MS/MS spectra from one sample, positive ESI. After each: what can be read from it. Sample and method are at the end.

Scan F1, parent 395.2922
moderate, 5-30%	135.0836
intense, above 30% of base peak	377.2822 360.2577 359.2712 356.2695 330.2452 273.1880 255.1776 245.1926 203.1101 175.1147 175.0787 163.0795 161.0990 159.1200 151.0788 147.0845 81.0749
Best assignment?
Precursor loses H2O + NH3 to 360.2577. Composition C22H39N2O4+; not identified further. A better scan would help confirm this. Much of the strong signal is not assigned to this ion. RT 5.0 min.

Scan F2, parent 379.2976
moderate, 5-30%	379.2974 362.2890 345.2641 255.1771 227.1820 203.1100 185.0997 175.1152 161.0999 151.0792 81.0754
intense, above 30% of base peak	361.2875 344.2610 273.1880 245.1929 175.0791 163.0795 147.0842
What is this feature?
Main product ions: 361.2875 C22H37N2O2+, 344.2610 C22H34NO2+, 245.1929 C17H25O+, 203.1100 C13H15O2+. Ion formula probably C22H39N2O3+. Much of the strong signal is not assigned to this ion. RT 5.1 min.

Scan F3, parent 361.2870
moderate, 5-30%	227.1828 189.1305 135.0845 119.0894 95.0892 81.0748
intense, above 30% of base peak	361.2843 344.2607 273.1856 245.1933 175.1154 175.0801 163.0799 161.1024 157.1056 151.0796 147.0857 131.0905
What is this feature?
Ion formula probably C22H37N2O2+. Another ion of the same compound would help confirm this. Much of the strong signal is not assigned to this ion. RT 5.1 min.

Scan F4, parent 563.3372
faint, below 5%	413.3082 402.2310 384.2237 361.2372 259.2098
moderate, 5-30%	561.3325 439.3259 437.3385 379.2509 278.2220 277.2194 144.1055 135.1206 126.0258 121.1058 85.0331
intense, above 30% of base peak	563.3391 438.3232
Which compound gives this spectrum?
Peaks explained: 413.3082 C22H41N2O5+, 384.2237 C20H34NO4S+, 379.2509 C22H35O5+, 361.2372 C17H33N2O6+, 277.2194 C18H29O2+, 259.2098 C18H27O+. Ion formula probably C27H51N2O8S+. RT 5.1 min.
Structure candidates for C27H50N2O8S [M+H]+, most likely first: 0.18 C[N+](C)(C)CC(CC(=O)[O-])OC(=O)CCCCCCCC=CCCCCCCCC(=O)NCCS(=O)(=O)O (in silico); 0.82 not listed

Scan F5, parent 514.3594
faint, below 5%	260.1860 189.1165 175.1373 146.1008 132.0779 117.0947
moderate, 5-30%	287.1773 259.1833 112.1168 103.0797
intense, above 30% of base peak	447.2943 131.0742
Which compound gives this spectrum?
Ion formula probably C24H52NO10+. A better scan would help confirm this. RT 5.2 min.

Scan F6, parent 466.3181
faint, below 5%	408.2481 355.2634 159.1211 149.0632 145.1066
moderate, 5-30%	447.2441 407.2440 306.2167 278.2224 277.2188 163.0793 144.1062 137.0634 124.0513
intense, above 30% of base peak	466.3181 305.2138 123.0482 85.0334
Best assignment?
Fragments: 305.2138 C19H29O3+, 277.2188 C18H29O2+. Composition C26H44NO6+; not identified further. RT 5.3 min.

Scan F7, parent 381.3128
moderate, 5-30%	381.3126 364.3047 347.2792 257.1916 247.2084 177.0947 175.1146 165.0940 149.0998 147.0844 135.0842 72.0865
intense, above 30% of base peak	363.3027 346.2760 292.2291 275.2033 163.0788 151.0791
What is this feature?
Ion formula probably C22H41N2O3+. A better scan would help confirm this. RT 5.3 min.

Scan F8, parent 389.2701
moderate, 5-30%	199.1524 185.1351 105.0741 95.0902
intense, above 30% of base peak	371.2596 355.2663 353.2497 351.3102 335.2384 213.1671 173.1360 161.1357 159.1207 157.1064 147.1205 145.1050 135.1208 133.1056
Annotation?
Precursor loses 2 H2O to 353.2497. Composition C24H37O4+; not identified further. A better scan would help confirm this. Much of the strong signal is not assigned to this ion. RT 5.4 min.

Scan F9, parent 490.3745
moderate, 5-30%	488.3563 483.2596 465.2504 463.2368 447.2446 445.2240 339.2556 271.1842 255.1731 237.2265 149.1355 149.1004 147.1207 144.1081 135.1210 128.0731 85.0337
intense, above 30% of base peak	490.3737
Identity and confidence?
Not annotated. RT 5.4 min.

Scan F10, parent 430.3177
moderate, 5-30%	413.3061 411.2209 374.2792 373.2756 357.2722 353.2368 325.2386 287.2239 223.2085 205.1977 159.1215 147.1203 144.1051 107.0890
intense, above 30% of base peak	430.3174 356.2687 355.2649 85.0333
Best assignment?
Not annotated. RT 5.4 min.

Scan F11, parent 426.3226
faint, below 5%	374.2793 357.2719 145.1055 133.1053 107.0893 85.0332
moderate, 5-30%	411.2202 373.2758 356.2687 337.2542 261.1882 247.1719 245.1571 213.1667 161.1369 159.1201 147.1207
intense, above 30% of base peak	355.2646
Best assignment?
Ion formula probably C24H44NO5+. A better scan would help confirm this. RT 5.4 min.

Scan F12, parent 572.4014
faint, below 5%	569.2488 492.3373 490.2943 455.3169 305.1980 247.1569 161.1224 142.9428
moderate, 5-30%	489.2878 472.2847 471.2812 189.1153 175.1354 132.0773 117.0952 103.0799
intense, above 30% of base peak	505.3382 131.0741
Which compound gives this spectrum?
Composition C27H58NO11+; not identified further. A better scan would help confirm this. RT 5.5 min.

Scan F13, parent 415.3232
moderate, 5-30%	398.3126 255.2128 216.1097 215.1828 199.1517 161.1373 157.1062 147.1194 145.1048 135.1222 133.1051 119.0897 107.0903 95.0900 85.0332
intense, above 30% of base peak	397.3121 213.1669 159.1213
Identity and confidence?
Composition C27H43O3+; not identified further. A better scan would help confirm this. Much of the strong signal is not assigned to this ion. RT 5.5 min.

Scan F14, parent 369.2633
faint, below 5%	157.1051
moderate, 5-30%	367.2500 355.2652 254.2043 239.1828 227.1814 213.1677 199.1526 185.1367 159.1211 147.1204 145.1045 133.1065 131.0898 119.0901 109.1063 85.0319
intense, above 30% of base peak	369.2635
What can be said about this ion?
No annotation. RT 5.5 min.

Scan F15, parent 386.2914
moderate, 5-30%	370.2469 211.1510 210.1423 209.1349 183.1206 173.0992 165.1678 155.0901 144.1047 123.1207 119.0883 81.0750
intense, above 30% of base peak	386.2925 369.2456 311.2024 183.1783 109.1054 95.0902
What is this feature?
Composition C21H40NO5+; not identified further. A better scan would help confirm this. Much of the strong signal is not assigned to this ion. RT 5.5 min.

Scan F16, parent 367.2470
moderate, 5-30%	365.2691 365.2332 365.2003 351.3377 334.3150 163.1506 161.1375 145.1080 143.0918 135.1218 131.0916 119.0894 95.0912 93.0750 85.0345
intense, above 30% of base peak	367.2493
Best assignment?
Ion formula probably C19H36NaO5+. Another ion of the same compound would help confirm this. RT 5.6 min.

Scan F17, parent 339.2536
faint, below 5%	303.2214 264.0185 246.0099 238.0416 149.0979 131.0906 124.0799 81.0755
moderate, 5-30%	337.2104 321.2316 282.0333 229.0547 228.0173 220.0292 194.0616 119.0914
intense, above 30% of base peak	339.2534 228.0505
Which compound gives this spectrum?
Ion formula probably C18H36NaO4+. Another ion of the same compound would help confirm this. Much of the strong signal is not assigned to this ion. RT 5.6 min.

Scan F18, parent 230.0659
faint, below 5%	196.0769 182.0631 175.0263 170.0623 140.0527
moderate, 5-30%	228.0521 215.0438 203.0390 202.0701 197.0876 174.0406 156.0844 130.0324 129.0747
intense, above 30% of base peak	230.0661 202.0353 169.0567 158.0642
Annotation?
Precursor loses C2H4 to 202.0353. Ion formula probably C13H12NOS+. A better scan would help confirm this. RT 5.7 min.

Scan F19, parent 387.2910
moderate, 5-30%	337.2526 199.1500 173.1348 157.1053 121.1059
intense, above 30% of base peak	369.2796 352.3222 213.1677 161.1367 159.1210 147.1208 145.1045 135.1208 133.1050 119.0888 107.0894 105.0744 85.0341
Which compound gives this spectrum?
Composition C25H39O3+; not identified further. A better scan would help confirm this. Much of the strong signal is not assigned to this ion. RT 5.7 min.

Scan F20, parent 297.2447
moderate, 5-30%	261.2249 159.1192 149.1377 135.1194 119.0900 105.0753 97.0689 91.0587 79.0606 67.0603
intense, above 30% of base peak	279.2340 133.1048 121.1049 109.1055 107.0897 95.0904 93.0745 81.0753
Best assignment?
Precursor loses 2 H2O to 261.2249. Peaks explained: 279.2340 C18H31O2+, 261.2249 C18H29O+, 159.1192 C12H15+, 135.1194 C10H15+. Ion formula probably C18H33O3+. Much of the strong signal is not assigned to this ion. RT 5.8 min.

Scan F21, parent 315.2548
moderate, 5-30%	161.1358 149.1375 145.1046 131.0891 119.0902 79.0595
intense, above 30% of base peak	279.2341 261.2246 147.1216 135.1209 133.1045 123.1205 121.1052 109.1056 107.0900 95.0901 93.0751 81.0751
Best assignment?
Precursor loses 3 H2O to 261.2246. Peaks explained: 279.2341 C18H31O2+, 261.2246 C18H29O+. C18H35O4+; most likely C18H34O4 as [M+H]+. No structure assigned. Much of the strong signal is not assigned to this ion. RT 5.8 min.

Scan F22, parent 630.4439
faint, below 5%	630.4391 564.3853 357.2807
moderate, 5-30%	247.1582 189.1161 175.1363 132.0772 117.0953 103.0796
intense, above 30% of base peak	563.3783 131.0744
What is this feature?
Composition C30H64NO12+; not identified further. A better scan would help confirm this. RT 5.8 min.

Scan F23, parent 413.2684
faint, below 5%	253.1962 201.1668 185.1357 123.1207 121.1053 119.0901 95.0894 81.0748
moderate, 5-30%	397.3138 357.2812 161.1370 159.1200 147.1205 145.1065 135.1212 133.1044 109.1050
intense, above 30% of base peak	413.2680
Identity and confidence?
Main product ions: 201.1668 C15H21+, 185.1357 C14H17+. Ion formula probably C24H38NaO4+. RT 5.9 min.

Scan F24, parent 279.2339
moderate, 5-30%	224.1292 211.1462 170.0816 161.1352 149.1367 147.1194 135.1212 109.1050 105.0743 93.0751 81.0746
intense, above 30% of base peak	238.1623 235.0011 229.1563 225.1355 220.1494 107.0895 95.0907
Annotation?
No annotation. RT 5.9 min.

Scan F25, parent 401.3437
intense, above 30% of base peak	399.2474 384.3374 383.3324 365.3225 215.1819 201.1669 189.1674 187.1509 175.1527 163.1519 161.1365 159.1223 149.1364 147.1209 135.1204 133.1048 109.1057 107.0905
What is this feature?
Fragment formulas: 365.3225 C27H41+, 215.1819 C16H23+, 201.1669 C15H21+, 187.1509 C14H19+. Composition C27H45O2+; not identified further. Much of the strong signal is not assigned to this ion. RT 5.9 min.

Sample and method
Source: Mus musculus
Mass spectrometer: impact
Latitude and longitude as deposited: 32.84 N, 117.26 W
Method: LC-MS C18 positive ESI, maXis Impact
Health: Chagas disease (infected)
Infection phase: post
Material: feces
Time: day 14 post-infection
Treatment: Trypanosoma cruzi infection (CL+Luc)
Extract: 50% methanol
